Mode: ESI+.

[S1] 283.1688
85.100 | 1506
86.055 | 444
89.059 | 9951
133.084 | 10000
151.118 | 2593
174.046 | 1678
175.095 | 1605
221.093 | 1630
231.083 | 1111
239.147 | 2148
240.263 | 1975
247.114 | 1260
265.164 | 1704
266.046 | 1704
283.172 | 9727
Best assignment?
Best ion formula, uncertain: C19H23O2+. Another ion of the same compound would help confirm this. Retention time: 2.0 min.

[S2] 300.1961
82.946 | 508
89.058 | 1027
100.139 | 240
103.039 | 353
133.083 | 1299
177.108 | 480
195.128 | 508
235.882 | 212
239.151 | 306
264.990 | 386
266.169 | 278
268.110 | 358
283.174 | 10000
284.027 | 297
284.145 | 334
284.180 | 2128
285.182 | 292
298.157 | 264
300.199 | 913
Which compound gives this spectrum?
Best ion formula, uncertain: C19H26NO2+. Retention time: 2.0 min.

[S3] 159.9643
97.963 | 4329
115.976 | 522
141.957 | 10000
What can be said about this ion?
Likely inorganic or metal-containing ion. This scan alone may not settle the call. Retention time: 1.3 min.

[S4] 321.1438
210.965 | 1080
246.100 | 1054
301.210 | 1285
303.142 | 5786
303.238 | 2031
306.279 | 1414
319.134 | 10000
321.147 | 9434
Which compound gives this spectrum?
Best ion formula, uncertain: C19H22NaO3+. Another ion of the same compound would help confirm this. Much of the strong signal is not assigned to this ion. Retention time: 2.0 min.

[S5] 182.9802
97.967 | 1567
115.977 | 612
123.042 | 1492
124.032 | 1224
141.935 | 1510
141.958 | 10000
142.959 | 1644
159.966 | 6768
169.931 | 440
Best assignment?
Likely inorganic or metal-containing ion. Retention time: 0.8 min.

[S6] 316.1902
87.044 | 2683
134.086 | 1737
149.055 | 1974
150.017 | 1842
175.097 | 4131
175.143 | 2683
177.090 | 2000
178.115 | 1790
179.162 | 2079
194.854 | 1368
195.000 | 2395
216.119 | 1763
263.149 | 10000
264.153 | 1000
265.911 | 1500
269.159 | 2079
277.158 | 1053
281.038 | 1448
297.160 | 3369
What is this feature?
Best ion formula, uncertain: C19H26NO3+. This scan alone may not settle the call. Retention time: 2.0 min.

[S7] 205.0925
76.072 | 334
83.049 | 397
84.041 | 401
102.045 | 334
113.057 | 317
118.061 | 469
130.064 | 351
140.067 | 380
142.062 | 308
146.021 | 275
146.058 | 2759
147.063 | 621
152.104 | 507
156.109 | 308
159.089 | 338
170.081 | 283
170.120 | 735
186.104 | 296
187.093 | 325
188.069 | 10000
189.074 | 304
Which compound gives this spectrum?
Formula candidates: C9H12F3N2+, score 0.20; C9H14N2NaO2+, score 0.12. Retention time: 1.1 min.

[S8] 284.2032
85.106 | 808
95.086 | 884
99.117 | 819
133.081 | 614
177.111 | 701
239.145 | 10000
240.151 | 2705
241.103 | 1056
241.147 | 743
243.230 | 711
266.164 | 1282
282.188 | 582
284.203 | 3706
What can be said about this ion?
Best ion formula, uncertain: C12H30NO6+. This scan alone may not settle the call. Much of the strong signal is not assigned to this ion. Retention time: 1.8 min.

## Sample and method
Sample origin: Homo sapiens
MS platform: maXis
Study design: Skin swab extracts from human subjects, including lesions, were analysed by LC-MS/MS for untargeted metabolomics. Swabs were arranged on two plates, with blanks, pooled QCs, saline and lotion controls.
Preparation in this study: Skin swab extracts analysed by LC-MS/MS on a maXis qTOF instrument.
Material: skin swab extract
Study: skin swabs
Keywords: skin swabs, lesions
